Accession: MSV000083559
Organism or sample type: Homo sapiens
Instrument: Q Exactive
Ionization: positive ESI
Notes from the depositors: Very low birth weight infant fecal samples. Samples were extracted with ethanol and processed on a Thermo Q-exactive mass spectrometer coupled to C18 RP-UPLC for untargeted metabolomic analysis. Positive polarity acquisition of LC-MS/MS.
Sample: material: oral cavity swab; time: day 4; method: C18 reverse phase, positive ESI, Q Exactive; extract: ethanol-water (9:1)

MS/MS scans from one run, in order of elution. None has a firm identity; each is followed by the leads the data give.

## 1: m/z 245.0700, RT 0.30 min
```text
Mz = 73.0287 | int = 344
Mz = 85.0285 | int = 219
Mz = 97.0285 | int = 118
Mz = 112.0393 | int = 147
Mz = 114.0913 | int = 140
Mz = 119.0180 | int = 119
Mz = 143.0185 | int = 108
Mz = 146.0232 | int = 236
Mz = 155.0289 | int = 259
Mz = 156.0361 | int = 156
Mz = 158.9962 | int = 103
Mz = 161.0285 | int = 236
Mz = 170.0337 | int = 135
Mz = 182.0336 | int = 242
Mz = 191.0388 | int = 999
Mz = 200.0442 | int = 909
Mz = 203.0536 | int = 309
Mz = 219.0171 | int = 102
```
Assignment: Losses from the precursor: 3 H2O to 191.0388. Small ions: 112.0393 C5H6NO2+, 85.0285 C4H5O2+, 73.0287 C3H5O2+. No formula scored well. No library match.

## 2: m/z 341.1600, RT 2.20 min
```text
Mz = 89.0597 | int = 22 | id = C4H9O2+
Mz = 93.0699 | int = 24 | id = C7H9+
Mz = 95.0492 | int = 26 | id = C6H7O+
Mz = 95.0855 | int = 27 | id = C7H11+
Mz = 97.0648 | int = 26 | id = C6H9O+
Mz = 99.0440 | int = 51 | id = C5H7O2+
Mz = 107.0855 | int = 29 | id = C8H11+
Mz = 109.0648 | int = 33 | id = C7H9O+
Mz = 111.0803 | int = 32 | id = C7H11O+
Mz = 123.0804 | int = 29
Mz = 125.0959 | int = 31
Mz = 127.0752 | int = 21 | id = C7H11O2+
Mz = 135.0804 | int = 26
Mz = 137.0598 | int = 24 | id = C8H9O2+
Mz = 153.0910 | int = 37 | id = C9H13O2+ loss of C8H12O5
Mz = 165.0909 | int = 25 | id = C10H13O2+ loss of C7H12O5
Mz = 305.1743 | int = 27
Mz = 341.1573 | int = 999 | id = C17H25O7+ precursor
```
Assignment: Best ion formula, uncertain: C17H25O7+. This ion alone may not settle the call.

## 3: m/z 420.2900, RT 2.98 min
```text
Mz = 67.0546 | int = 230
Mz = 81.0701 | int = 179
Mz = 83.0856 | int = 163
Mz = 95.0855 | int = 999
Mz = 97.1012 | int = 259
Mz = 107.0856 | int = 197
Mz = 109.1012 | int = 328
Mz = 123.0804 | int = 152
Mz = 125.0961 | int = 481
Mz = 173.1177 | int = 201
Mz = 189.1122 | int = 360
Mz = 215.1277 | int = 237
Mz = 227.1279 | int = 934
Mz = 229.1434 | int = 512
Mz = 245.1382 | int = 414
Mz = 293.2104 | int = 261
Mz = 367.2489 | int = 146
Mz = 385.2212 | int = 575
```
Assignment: Small ions: 173.1177 C9H17O3+, 109.1012 C8H13+, 107.0856 C8H11+, 97.1012 C7H13+, 95.0855 C7H11+, 83.0856 C6H11+, 81.0701 C6H9+, 67.0546 C5H7+. No formula scored well. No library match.

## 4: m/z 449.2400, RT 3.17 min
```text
Mz = 81.0701 | int = 384 | id = C6H9+
Mz = 97.1012 | int = 530 | id = C7H13+
Mz = 107.0855 | int = 426 | id = C8H11+
Mz = 109.1013 | int = 337 | id = C8H13+
Mz = 121.1012 | int = 358
Mz = 125.0961 | int = 717
Mz = 133.0648 | int = 908 | id = C9H9O+
Mz = 133.1011 | int = 316
Mz = 134.0683 | int = 445
Mz = 139.1118 | int = 349 | id = C9H15O+
Mz = 149.0962 | int = 323 | id = C10H13O+
Mz = 173.1177 | int = 331 | id = C9H17O3+
Mz = 189.1123 | int = 403
Mz = 227.1279 | int = 537
Mz = 228.1313 | int = 365
Mz = 242.1468 | int = 380
Mz = 333.0945 | int = 999 | id = C15H15N3O6+•
Mz = 430.2527 | int = 357
```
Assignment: Best ion formula, uncertain: C22H33N4O6+. This spectrum alone may not be enough to confirm it.

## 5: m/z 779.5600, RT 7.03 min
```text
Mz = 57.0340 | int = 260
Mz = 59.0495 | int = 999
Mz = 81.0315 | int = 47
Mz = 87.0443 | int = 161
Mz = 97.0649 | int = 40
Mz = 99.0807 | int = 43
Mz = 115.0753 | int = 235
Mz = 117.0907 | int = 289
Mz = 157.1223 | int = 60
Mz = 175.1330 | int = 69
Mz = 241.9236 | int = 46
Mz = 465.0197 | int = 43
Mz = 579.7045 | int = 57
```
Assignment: Small ions: 87.0443 C4H7O2+, 59.0495 C3H7O+, 57.0340 C3H5O+. No formula scored well. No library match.
